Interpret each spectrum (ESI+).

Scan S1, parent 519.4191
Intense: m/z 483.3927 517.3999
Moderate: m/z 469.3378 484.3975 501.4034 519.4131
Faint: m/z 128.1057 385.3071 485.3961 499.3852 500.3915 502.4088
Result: Tentative formulas, best first: C31H55N2O4+ 0.27. Precursor loses H2O to 501.4034, 2 H2O to 483.3927. RT 16.0 min.

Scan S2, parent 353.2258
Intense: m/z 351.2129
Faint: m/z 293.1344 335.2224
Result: Tentative formulas, best first: C27H29+ 0.25. RT 16.0 min.

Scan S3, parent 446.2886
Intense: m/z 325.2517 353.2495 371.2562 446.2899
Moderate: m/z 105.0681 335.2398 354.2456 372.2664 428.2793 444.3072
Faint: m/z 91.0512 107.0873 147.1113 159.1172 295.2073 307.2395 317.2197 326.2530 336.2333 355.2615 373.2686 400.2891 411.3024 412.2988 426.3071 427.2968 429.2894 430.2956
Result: Main product ions: 428.2793 C26H38NO4+, 371.2562 C24H35O3+, 353.2495 C24H33O2+, 325.2517 C23H33O+. Likely formula C26H39NO5 ([M+H]+, ion C26H40NO5+). RT 16.0 min.

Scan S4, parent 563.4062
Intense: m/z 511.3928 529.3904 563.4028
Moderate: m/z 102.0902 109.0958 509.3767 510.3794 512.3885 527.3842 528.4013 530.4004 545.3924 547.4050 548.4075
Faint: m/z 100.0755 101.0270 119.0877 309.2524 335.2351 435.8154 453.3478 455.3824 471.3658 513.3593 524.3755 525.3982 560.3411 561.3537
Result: Precursor loses H2O to 545.3924, 2 H2O to 527.3842. RT 15.9 min.

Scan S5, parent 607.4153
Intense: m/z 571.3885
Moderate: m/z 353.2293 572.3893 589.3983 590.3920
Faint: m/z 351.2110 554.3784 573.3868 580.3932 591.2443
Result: Precursor loses H2O to 589.3983, 2 H2O to 571.3885. RT 16.0 min.

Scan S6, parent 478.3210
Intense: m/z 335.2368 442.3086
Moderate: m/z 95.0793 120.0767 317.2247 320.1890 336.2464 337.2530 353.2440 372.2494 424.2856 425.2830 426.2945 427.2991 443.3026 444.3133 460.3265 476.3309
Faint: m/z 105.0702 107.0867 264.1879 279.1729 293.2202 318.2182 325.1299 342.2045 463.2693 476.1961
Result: Precursor loses 3 H2O to 424.2856. Low-mass fragments fit 107.0867 C8H11+. RT 15.8 min.

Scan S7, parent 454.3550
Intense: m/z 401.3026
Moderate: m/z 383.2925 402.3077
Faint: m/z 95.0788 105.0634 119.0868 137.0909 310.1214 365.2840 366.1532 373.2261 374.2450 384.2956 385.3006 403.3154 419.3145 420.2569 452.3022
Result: Assigned ions: 401.3026 C26H41O3+, 383.2925 C26H39O2+, 365.2840 C26H37O+. Likely formula C26H44O5 ([M+NH4]+, ion C26H48NO5+). RT 15.9 min.
Candidates for C26H44O5 [M+NH4]+, with the chance of each: CCC1C(O)C2C3CCC(C(C)CCC(=O)O)C3(C)CC(O)C2C2(C)CCC(O)CC12 (19%); CCC1C(O)C2C(CC(O)C3(C)C(C(C)CCC(=O)O)CCC23)C2(C)CCC(O)CC12 (14%); Dihomocholic acid, CC(CCCCC(=O)O)C1CCC2C3C(O)CC4CC(O)CCC4(C)C3CC(O)C12C (11%); CC(CCC(=O)O)C1CCC2C3C(O)C(CCO)C4CC(O)CCC4(C)C3CCC12C (4%); CCOC(=O)CCC(C)C1CCC2C3C(O)C(O)C4CC(O)CCC4(C)C3CCC12C (4%); not listed (48%)

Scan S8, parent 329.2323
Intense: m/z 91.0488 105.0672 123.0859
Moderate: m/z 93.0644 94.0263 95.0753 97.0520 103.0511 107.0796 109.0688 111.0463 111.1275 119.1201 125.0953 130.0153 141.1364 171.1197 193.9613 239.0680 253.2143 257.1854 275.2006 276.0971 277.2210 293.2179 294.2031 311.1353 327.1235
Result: Low-mass fragments fit 141.1364 C8H17N2+, 107.0796 C3H11N2O2+. RT 16.1 min.

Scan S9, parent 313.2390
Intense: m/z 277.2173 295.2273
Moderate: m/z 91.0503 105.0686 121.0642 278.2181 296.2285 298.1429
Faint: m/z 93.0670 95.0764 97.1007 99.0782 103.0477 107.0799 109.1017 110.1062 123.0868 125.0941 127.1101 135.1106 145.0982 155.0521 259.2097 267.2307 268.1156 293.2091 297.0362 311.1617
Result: Likely formula C18H32O4 ([M+H]+, ion C18H33O4+). RT 16.0 min.

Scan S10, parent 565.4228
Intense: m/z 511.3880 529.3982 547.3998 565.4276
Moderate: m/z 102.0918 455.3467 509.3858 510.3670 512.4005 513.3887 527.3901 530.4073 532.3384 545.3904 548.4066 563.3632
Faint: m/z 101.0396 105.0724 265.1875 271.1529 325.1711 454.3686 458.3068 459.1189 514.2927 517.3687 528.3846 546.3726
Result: Precursor loses 2 H2O to 529.3982, 3 H2O to 511.3880. RT 15.9 min.

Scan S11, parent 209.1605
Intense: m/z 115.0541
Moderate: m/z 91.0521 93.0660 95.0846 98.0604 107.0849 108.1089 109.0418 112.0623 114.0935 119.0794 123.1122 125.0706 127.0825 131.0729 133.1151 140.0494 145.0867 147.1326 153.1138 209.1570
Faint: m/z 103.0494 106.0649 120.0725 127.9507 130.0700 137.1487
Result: Low-mass fragments fit 119.0794 C4H11N2O2+. RT 15.7 min.

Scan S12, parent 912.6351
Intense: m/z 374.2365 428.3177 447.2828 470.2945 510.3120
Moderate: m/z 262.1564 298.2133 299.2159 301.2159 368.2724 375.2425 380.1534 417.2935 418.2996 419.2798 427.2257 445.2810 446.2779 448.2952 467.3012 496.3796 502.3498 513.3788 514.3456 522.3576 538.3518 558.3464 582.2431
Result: Likely formula C26H41NO5 ([2M+NH4]+, ion C52H86N3O10+). This ion alone may not settle the call. RT 15.8 min.

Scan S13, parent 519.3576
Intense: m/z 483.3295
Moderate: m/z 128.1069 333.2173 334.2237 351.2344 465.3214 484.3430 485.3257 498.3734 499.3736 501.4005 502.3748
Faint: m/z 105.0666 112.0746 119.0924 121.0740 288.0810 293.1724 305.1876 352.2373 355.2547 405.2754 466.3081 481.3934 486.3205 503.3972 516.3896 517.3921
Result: Precursor loses 2 H2O to 483.3295, 3 H2O to 465.3214. RT 15.7 min.

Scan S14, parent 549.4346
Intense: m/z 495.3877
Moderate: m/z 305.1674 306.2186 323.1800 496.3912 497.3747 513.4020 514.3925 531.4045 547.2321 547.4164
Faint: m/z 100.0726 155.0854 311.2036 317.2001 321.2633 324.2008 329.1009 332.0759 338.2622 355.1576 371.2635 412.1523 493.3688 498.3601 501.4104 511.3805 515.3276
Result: Precursor loses H2O + NH3 to 514.3925. RT 15.7 min.

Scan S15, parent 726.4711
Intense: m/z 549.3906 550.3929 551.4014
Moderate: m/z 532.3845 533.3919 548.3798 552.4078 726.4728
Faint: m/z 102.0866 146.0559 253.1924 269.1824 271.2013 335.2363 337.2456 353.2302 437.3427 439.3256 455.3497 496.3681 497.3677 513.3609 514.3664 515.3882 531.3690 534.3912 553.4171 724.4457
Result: Tentative formulas, best first: C41H64N3O8+ 0.18. RT 16.0 min.

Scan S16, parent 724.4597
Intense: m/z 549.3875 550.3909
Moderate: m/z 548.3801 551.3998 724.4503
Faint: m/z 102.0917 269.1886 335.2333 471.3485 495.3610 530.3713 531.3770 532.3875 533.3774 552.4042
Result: Tentative formulas, best first: C46H62NO6+ 0.12. RT 15.9 min.

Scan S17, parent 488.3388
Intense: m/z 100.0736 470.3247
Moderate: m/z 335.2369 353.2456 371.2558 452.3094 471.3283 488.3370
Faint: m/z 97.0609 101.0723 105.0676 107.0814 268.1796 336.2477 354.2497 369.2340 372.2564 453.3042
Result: Fragments: 470.3247 C29H44NO4+, 371.2558 C24H35O3+, 100.0736 C5H10NO+. Tentative composition C29H46NO5+. RT 15.7 min.

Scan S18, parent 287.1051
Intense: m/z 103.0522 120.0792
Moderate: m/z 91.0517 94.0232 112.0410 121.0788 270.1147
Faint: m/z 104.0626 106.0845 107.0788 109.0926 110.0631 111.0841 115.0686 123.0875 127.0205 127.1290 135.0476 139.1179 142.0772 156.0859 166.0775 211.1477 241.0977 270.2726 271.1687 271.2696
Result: Fragment formulas: 241.0977 C14H13N2O2+, 120.0792 C8H10N+, 103.0522 C8H7+. Tentative composition C15H15N2O4+. Likely class: Carboxylic acids and derivatives. RT 15.8 min.
Candidates, with the chance of each: O=C(NC(Cc1ccccc1)C(=O)O)c1ncccc1O as [M+H]+ (31%); O=C(CCc1cc(O)no1)NC(Cc1ccccc1)C(=O)O as [M+H-H2O]+ (6%); not listed (63%)

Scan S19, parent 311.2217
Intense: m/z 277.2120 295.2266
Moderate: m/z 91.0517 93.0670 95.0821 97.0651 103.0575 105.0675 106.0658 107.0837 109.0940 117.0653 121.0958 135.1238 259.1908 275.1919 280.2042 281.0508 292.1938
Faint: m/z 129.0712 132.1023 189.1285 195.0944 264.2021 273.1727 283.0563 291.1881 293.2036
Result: Tentative formulas, best first: C18H31O4+ 0.21. RT 16.1 min.

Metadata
Organism or sample type: Streptomyces
Mass spectrometer: micrOTOF-Q II
Preparation in this study: Cultivation in A1 liquid medium, ethyl acetate extraction, LC-MS on micrOTOF-Q II.
Strain: BRB-033
Method: micrOTOF-Q II
Extract: ethyl acetate
Medium: A1 liquid medium
Material: bacterial culture extract
Project: Marine Bacteria from Sao / Brazil
Keywords: Marine, Bacteria
